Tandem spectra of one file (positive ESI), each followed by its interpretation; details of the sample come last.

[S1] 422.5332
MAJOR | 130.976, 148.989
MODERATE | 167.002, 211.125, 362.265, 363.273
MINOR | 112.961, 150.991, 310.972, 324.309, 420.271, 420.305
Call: Reads as inorganic or metal-containing ion. tR 325 s.

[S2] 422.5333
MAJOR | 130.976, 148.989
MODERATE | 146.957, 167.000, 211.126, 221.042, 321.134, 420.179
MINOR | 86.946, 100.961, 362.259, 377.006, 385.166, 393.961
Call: Reads as inorganic or metal-containing ion. This scan alone may not settle the call. tR 314 s.

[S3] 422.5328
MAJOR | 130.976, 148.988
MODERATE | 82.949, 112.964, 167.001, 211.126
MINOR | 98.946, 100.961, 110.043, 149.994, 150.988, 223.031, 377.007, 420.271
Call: Reads as inorganic or metal-containing ion. tR 299 s.

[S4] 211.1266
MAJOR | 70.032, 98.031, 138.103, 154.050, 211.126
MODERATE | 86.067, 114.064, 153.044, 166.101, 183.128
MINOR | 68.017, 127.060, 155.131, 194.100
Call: Losses from the precursor: NH3 to 194.100. tR 307 s.

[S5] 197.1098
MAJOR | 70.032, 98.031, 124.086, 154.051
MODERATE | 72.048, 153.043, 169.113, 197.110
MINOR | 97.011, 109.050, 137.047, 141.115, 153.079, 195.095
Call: Unknown. tR 314 s.

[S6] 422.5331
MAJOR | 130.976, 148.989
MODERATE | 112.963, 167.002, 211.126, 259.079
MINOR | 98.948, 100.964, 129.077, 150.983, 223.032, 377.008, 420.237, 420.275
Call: Reads as inorganic or metal-containing ion. tR 263 s.

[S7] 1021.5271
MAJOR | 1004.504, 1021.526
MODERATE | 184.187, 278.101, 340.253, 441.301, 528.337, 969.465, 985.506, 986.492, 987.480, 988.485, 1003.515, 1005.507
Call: Losses from the precursor: H2O to 1003.515, 2 H2O to 985.506. tR 243 s.

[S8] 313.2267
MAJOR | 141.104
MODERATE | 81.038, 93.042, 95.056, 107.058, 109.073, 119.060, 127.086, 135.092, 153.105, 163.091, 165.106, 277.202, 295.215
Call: Losses from the precursor: H2O to 295.215. Small ions: 135.092 C8H11N2+, 127.086 C6H11N2O+, 119.060 C7H7N2+. tR 246 s.

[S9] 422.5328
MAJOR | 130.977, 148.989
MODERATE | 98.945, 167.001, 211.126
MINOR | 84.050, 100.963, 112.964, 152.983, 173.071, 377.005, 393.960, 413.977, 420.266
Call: Reads as inorganic or metal-containing ion. tR 266 s.

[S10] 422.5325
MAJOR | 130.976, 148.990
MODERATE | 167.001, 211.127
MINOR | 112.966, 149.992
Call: Reads as inorganic or metal-containing ion. tR 320 s.

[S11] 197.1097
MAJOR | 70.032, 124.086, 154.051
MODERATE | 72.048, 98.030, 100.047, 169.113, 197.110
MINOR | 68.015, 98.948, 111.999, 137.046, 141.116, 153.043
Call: Unknown. tR 311 s.

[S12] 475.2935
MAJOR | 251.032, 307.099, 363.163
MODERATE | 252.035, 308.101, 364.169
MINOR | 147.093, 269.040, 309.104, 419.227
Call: Best ion formula, uncertain: C26H35N8O+. This ion alone may not settle the call. Some main peaks are unassigned, so the spectrum may be mixed. tR 343 s.

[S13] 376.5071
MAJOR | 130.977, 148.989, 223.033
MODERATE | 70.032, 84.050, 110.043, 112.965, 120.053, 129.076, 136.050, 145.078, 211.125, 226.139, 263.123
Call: Reads as inorganic or metal-containing ion. This scan alone may not settle the call. tR 255 s.

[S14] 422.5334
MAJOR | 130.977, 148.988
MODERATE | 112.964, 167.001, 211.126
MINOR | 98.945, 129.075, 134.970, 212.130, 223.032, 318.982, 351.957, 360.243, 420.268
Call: Reads as inorganic or metal-containing ion. tR 300 s.

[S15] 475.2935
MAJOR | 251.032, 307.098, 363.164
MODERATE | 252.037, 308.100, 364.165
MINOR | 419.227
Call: Best ion formula, uncertain: C26H35N8O+. This ion alone may not settle the call. Some main peaks are unassigned, so the spectrum may be mixed. tR 351 s.

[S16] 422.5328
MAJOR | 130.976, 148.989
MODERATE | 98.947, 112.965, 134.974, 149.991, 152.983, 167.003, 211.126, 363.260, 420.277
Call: Reads as inorganic or metal-containing ion. tR 324 s.

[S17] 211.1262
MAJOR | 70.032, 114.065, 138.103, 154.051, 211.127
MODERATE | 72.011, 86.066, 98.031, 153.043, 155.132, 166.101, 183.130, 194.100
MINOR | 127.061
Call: Losses from the precursor: NH3 to 194.100, CO to 183.130. tR 160 s.

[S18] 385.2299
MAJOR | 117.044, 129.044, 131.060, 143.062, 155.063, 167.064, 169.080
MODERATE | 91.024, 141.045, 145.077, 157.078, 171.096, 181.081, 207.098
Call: Small ions: 131.060 C8H7N2+. tR 255 s.

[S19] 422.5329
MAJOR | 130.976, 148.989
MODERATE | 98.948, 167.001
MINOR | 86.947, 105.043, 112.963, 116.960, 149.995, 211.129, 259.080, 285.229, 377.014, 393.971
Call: Reads as inorganic or metal-containing ion. tR 267 s.

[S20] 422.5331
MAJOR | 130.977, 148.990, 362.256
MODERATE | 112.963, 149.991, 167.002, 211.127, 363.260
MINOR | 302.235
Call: Reads as inorganic or metal-containing ion. This scan alone may not settle the call. tR 318 s.

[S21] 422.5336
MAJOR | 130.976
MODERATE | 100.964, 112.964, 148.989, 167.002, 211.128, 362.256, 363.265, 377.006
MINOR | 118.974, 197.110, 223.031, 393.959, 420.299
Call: Reads as inorganic or metal-containing ion. This scan alone may not settle the call. tR 321 s.

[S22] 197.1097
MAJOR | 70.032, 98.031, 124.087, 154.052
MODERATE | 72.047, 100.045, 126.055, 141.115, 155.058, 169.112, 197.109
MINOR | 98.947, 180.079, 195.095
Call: Unknown. tR 310 s.

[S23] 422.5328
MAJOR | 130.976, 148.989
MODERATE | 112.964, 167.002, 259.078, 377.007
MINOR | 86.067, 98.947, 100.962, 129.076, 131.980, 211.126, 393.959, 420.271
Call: Reads as inorganic or metal-containing ion. tR 262 s.

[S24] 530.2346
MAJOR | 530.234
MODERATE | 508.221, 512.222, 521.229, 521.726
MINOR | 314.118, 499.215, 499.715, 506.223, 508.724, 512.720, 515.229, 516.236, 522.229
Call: Losses from the precursor: H2O to 512.222. tR 241 s.

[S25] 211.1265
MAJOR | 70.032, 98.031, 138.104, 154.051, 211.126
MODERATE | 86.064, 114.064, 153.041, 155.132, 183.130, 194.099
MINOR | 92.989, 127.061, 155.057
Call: Losses from the precursor: NH3 to 194.099. tR 273 s.

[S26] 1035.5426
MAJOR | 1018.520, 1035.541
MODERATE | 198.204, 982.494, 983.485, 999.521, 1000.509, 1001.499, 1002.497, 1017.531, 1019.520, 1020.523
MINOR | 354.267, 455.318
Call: Losses from the precursor: H2O to 1017.531, 2 H2O to 999.521. tR 249 s.

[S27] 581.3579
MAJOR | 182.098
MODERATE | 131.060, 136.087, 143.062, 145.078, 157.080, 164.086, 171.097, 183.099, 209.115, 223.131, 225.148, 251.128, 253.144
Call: Small ions: 136.087 C7H10N3+, 131.060 C8H7N2+. tR 271 s.

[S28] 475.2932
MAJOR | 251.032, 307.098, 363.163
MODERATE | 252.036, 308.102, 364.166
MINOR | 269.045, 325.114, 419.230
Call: Best ion formula, uncertain: C26H35N8O+. This ion alone may not settle the call. Some main peaks are unassigned, so the spectrum may be mixed. tR 339 s.

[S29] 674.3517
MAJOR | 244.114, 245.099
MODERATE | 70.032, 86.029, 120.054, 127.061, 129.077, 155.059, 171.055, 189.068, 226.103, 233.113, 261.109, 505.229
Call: No annotation. tR 155 s.

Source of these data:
Sample origin: Staphylococcus sp.
Acquired on: impact HD
Medium: TSB
Extract: SPE HLB, 100% MeOH elution
Setting: human skin isolate
Material: culture extract of skin isolate
Data set: Human Skin Microbiome Isolates
